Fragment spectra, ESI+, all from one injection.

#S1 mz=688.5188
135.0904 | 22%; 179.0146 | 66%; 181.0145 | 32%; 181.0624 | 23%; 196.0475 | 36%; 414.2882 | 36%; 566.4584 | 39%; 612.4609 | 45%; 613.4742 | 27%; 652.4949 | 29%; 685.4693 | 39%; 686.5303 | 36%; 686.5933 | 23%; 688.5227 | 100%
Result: Losses from the precursor: 2 H2O to 652.4949. Retention time: 8.5 min.

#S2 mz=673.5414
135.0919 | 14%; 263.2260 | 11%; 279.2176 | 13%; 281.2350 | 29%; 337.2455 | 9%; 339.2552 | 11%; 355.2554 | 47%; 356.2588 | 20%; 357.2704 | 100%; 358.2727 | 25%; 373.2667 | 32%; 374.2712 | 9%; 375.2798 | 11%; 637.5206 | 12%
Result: Best ion formula, uncertain: C42H73O6+. This spectrum alone may not be enough to confirm it. Some main peaks are unassigned, so the spectrum may be mixed. Retention time: 8.5 min.

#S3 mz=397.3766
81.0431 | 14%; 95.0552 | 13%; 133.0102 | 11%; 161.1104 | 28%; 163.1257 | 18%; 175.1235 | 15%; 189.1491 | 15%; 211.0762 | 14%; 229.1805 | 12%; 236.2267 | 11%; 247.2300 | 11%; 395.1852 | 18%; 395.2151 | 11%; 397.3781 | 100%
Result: No confident match or formula. Retention time: 8.5 min.

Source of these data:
Source: Homo sapiens
Instrument: maXis
Material: feces on swab
Treatment: storage in 95% ethanol
Project: 20200205 FecalKit LCMS Evaluation
Keywords: fecal, swabs
